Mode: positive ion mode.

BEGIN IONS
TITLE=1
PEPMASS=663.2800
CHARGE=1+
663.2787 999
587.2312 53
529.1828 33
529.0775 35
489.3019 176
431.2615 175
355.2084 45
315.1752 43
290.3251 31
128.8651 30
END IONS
Ranked ion formulas (unconfirmed): C25H47N2O18+ (score 0.08, explains 76%). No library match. Eluted at 3.2 min.

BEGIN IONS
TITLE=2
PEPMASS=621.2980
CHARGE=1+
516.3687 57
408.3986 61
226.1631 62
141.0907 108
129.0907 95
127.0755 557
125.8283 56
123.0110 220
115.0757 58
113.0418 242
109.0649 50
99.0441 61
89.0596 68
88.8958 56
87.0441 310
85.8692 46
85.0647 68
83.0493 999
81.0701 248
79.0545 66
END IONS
By mass alone: 115.0757 C6H11O2+, 89.0596 C4H9O2+, 87.0441 C4H7O2+, 81.0701 C6H9+, 79.0545 C6H7+. Formula: undetermined. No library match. Eluted at 3.2 min.

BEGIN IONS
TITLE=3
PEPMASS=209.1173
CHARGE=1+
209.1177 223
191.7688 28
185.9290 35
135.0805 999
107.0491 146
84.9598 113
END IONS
Likely formula C12H16O3 ([M+H]+, ion C12H17O3+). Eluted at 3.2 min.
Annotated peaks: 209.1177 precursor | 135.0805 C9H11O+ loss of C3H6O2 | 107.0491 C7H7O+ loss of C5H10O2

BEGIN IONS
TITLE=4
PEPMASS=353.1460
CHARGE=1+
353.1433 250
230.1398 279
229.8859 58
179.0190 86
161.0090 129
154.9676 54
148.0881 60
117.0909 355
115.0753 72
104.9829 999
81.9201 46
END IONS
Best ion formula, uncertain: C15H29O5S2+. This ion alone may not settle the call. Eluted at 3.3 min.
Annotated peaks: 353.1433 precursor | 179.0190 C6H11O2S2+ loss of C9H18O3 | 161.0090 C6H9OS2+ loss of C9H20O4 | 117.0909 C6H13O2+ | 115.0753 C6H11O2+

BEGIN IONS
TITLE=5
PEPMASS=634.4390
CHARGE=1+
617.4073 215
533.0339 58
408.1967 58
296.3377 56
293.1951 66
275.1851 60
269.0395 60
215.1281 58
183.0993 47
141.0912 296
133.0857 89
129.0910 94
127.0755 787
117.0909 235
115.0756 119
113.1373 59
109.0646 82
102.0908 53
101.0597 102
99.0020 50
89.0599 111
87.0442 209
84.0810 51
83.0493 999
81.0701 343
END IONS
Best ion formula, uncertain: C29H64NO13+. Eluted at 3.3 min.
Annotated peaks: 617.4073 C29H61O13+ loss of NH3 | 293.1951 C14H29O6+ | 275.1851 C14H27O5+ | 215.1281 C11H19O4+ | 141.0912 C8H13O2+ | 133.0857 C6H13O3+ | 129.0910 C7H13O2+ | 127.0755 C7H11O2+ | 117.0909 C6H13O2+ | 115.0756 C6H11O2+ | 109.0646 C7H9O+ | 101.0597 C5H9O2+ | 89.0599 C4H9O2+ | 87.0442 C4H7O2+ | 83.0493 C5H7O+ | 81.0701 C6H9+

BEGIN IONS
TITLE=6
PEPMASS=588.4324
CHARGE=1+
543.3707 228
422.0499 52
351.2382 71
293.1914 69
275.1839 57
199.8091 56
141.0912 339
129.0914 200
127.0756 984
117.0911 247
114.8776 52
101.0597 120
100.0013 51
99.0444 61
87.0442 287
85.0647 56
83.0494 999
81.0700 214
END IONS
By mass alone: 129.0914 C7H13O2+, 99.0444 C5H7O2+, 87.0442 C4H7O2+, 83.0494 C5H7O+, 81.0700 C6H9+. Formula: undetermined. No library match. Eluted at 3.5 min.

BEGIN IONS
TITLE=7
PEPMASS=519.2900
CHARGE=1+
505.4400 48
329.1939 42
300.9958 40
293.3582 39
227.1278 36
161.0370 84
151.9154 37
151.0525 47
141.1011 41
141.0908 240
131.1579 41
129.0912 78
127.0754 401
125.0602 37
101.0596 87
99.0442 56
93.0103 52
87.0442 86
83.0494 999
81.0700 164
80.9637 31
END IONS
By mass alone: 87.0442 C4H7O2+, 83.0494 C5H7O+, 81.0700 C6H9+. Formula: undetermined. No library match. Eluted at 3.5 min.

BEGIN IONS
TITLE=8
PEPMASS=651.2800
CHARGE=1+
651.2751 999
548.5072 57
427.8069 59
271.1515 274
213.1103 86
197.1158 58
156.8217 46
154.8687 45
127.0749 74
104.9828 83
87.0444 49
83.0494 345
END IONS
Best ion formula, uncertain: C35H41N2O10+. What was isolated is the M+2 isotope of that ion. Eluted at 3.6 min.

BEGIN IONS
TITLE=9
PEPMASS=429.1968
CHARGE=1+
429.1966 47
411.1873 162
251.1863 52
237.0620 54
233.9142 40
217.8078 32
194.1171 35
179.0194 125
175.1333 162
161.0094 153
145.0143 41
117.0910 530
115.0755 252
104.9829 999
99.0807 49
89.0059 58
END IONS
Best ion formula, uncertain: C18H37O7S2+. This ion alone may not settle the call. Eluted at 3.7 min.
Annotated peaks: 429.1966 precursor | 411.1873 C18H35O6S2+ loss of H2O | 251.1863 C12H27O5+ loss of C6H10O2S2 | 237.0620 C9H17O3S2+ loss of C9H20O4 | 175.1333 C9H19O3+ | 161.0094 C6H9OS2+ | 145.0143 C6H9S2+ | 117.0910 C6H13O2+ | 115.0755 C6H11O2+ | 99.0807 C6H11O+ | 89.0059 C3H5OS+

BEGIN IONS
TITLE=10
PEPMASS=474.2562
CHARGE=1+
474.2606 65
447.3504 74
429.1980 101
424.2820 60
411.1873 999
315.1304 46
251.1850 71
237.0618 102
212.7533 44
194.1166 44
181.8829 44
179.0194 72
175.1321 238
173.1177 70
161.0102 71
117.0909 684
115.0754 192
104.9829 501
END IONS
Best ion formula, uncertain: C20H36N5O8+. The call may need more than this one scan. Eluted at 3.7 min.
Annotated peaks: 474.2606 precursor | 429.1980 C18H29N4O8+ loss of C2H7N | 411.1873 C18H27N4O7+ loss of C2H9NO | 315.1304 C12H19N4O6+ loss of C8H17NO2 | 251.1850 C12H27O5+ | 175.1321 C9H19O3+ | 173.1177 C9H17O3+ | 117.0909 C6H13O2+ | 115.0754 C6H11O2+ | 104.9829 C2HO5+

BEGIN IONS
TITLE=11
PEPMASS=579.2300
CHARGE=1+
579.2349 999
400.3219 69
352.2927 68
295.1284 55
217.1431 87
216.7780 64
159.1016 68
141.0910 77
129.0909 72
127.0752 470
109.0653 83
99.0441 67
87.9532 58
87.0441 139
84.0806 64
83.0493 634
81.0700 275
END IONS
By mass alone: 109.0653 C7H9O+, 87.0441 C4H7O2+, 84.0806 C5H10N+, 81.0700 C6H9+. Formula: undetermined. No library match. Eluted at 3.7 min.

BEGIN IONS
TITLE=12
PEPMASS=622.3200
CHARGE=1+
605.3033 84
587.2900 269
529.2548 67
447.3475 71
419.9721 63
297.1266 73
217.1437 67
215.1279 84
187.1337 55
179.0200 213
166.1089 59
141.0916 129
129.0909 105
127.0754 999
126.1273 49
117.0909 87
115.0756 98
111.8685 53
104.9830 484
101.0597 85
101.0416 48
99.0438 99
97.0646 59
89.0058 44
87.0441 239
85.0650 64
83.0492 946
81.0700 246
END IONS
By mass alone: 141.0916 C8H13O2+, 87.0441 C4H7O2+, 81.0700 C6H9+. Formula: undetermined. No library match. Eluted at 3.8 min.

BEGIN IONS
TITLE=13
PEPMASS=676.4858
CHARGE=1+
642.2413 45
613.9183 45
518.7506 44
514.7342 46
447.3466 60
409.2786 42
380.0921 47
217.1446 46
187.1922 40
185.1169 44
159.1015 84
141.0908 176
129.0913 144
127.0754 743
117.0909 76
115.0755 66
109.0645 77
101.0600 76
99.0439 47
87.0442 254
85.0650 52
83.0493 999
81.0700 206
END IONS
Likely formula C32H66O13 ([M+NH4]+, ion C32H70NO13+). Eluted at 4.0 min.
Annotated peaks: 217.1446 C11H21O4+ | 185.1169 C10H17O3+ | 159.1015 C8H15O3+ | 141.0908 C8H13O2+ | 129.0913 C7H13O2+ | 127.0754 C7H11O2+ | 117.0909 C6H13O2+ | 115.0755 C6H11O2+ | 109.0645 C7H9O+ | 101.0600 C5H9O2+ | 99.0439 C5H7O2+ | 87.0442 C4H7O2+ | 85.0650 C5H9O+ | 83.0493 C5H7O+ | 81.0700 C6H9+

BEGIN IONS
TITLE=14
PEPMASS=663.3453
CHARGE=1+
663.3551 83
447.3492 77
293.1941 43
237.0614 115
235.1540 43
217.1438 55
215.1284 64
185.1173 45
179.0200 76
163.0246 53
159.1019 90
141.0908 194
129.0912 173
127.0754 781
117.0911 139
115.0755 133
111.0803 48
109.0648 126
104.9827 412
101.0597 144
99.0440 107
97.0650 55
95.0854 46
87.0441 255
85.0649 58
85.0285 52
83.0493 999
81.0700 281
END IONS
By mass alone: 159.1019 C8H15O3+, 87.0441 C4H7O2+, 85.0285 C4H5O2+, 81.0700 C6H9+. Formula: undetermined. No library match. Eluted at 4.0 min.

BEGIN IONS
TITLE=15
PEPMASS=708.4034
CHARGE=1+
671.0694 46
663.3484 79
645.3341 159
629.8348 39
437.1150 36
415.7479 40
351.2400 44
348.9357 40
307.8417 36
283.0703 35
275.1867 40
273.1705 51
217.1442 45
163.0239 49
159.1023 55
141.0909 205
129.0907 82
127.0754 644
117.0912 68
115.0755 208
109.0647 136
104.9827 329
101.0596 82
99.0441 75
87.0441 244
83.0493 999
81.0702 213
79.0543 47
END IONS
By mass alone: 159.1023 C8H15O3+, 87.0441 C4H7O2+, 81.0702 C6H9+. Formula: undetermined. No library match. Eluted at 4.1 min.

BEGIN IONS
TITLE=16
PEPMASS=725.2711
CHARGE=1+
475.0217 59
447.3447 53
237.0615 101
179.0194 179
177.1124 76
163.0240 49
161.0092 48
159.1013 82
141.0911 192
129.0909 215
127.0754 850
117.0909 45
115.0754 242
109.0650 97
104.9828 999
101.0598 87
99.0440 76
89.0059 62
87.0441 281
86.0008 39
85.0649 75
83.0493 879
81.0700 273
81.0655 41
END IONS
By mass alone: 87.0441 C4H7O2+, 81.0700 C6H9+. Ranked ion formulas (unconfirmed): C27H49O22+ (score 0.30, explains 92%). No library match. Eluted at 4.2 min.

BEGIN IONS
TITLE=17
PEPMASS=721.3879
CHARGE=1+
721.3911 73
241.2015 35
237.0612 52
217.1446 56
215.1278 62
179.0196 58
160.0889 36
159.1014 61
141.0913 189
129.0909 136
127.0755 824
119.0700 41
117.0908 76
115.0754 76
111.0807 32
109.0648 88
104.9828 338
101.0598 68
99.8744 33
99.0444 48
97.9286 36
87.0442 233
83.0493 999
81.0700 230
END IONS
By mass alone: 87.0442 C4H7O2+, 81.0700 C6H9+. Ranked ion formulas (unconfirmed): C31H61O18+ (score 0.10, explains 97%); C42H58O8P+ (score 0.08, explains 97%). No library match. Eluted at 4.2 min.

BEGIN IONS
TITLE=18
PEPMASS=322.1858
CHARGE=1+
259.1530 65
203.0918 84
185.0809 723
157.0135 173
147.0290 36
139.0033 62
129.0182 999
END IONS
[M+NH4]+ of C14H24O7; a weak lead is 1,3-Dibutyl citrate, CCCCOC(=O)CC(O)(CC(=O)OCCCC)C(=O)O or something close to it. Class: Carboxylic acids and derivatives. Eluted at 4.3 min.
Annotated peaks: 259.1530 C13H23O5+ loss of CH5NO2 | 203.0918 C9H15O5+ loss of C5H13NO2 | 157.0135 C6H5O5+ loss of C8H23NO2 | 129.0182 C5H5O4+ loss of C9H23NO3
Possible structures for C14H24O7 [M+NH4]+ (probability): 1,3-Dibutyl citrate, CCCCOC(=O)CC(O)(CC(=O)OCCCC)C(=O)O 0.28 | 5-butoxy-3-butoxycarbonyl-3-hydroxy-5-oxopentanoic acid, CCCCOC(=O)CC(O)(CC(=O)O)C(=O)OCCCC 0.09 | not listed 0.63

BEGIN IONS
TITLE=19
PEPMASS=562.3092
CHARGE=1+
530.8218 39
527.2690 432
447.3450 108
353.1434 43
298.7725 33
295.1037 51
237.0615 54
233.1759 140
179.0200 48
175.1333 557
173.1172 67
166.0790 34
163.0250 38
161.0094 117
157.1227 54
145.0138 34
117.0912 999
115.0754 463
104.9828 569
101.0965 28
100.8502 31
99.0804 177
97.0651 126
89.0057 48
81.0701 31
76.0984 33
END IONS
Best ion formula, uncertain: C24H52NO9S2+. Eluted at 4.4 min.
Annotated peaks: 527.2690 C24H47O8S2+ loss of H2O + NH3 | 233.1759 C12H25O4+ | 179.0200 C6H11O2S2+ | 175.1333 C9H19O3+ | 173.1172 C9H17O3+ | 161.0094 C6H9OS2+ | 157.1227 C9H17O2+ | 117.0912 C6H13O2+ | 115.0754 C6H11O2+ | 99.0804 C6H11O+ | 97.0651 C6H9O+ | 89.0057 C3H5OS+

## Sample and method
Instrument: Q-Exactive
Study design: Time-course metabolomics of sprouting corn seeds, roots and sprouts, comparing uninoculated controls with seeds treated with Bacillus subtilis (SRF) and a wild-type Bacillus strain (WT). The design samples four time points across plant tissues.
Run details: run type: blank
Data set: Corn Time Laps II
Keywords: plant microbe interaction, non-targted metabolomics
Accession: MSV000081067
